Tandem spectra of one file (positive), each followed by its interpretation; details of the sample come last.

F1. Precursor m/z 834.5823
strong (>30%): 86.097 [C5H12N+] 184.073 [C5H15NO4P+]
medium (5-30%): 60.081 [C3H10N+] 125.000 [C2H6O4P+]
weak (<5%): 71.073 98.984 104.107 146.981 185.077 651.535
Annotation?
Tentatively the lipid PC 36:2;O3 (C44H84NO11P, [M+H]+). Estimated probability 0.53. Observed at 3.5 min.

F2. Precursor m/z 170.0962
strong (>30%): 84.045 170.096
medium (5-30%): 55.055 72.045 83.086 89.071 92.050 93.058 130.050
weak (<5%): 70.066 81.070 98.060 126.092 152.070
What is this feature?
The ion is C12H12N+. Observed at 3.5 min.

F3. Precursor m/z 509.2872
strong (>30%): 88.040
medium (5-30%): 55.055 [C4H7+] 57.071 [C4H9+] 67.055 [C5H7+] 69.070 [C5H9+] 81.070 [C6H9+] 95.086 [C7H11+] 98.984 [H4O4P+] 155.010 [C3H8O5P+] 337.273 [C21H37O3+ (C3H9O6P lost)] 421.271 [C21H42O6P+ (C3H4O3 lost)]
weak (<5%): 70.029 71.086 [C5H11+] 109.101 [C8H13+]
What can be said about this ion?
Best ion formula, uncertain: C24H46O9P+. Another ion of the same compound would help confirm this. Estimated probability 0.83. Observed at 3.5 min.

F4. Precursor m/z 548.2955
strong (>30%): 57.071 [C4H9+] 207.998 [C3H8NNaO6P+] 341.304 [C21H41O3+] 443.252 461.263 548.296 [precursor]
medium (5-30%): 67.055 [C5H7+] 71.086 [C5H11+] 81.070 [C6H9+] 95.086 [C7H11+] 104.107 [C5H14NO+] 120.966 195.003 [C3H9NaO6P+] 462.268
Which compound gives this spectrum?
The ion is C24H48NNaO9P+. Class: Glycerophospholipids. Estimated probability 0.98. Observed at 3.5 min.

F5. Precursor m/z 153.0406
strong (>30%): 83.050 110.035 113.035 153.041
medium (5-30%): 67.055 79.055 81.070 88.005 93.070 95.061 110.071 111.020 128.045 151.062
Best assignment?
Best ion formula, uncertain: C5H5N4O2+. Observed at 3.5 min.

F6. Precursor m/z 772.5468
strong (>30%): 184.073 [C5H15NO4P+]
medium (5-30%): 60.081 [C3H10N+] 86.097 [C5H12N+] 125.000 [C2H6O4P+]
weak (<5%): 71.073 98.984 104.107 185.077
Identity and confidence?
Likely the lipid PC 34:3;O (C42H78NO9P, [M+H]+). Estimated probability 0.87. Observed at 3.5 min.

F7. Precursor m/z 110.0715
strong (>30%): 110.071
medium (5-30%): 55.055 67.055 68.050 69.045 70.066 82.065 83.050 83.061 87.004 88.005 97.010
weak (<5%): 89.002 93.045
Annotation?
The ion is C5H8N3+. Observed at 3.5 min.

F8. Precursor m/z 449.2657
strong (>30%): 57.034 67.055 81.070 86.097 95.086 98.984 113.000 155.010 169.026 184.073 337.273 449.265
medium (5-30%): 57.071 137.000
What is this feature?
By mass alone: 95.086 C7H11+, 86.097 C5H12N+, 81.070 C6H9+, 67.055 C5H7+, 57.071 C4H9+, 57.034 C3H5O+. Formula: undetermined. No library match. Observed at 3.5 min.

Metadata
Sample origin: Mus musculus
Instrument: Q Exactive Plus
Preparation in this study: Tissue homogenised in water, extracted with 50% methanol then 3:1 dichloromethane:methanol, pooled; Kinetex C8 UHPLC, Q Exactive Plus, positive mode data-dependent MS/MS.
Run details: material: oesophagus; treatment: infected, benznidazole; health: acute Chagas disease; time: 17 days after infection; strain: C3H/HeJ; method: C8 column, positive mode, Q Exactive Plus
Data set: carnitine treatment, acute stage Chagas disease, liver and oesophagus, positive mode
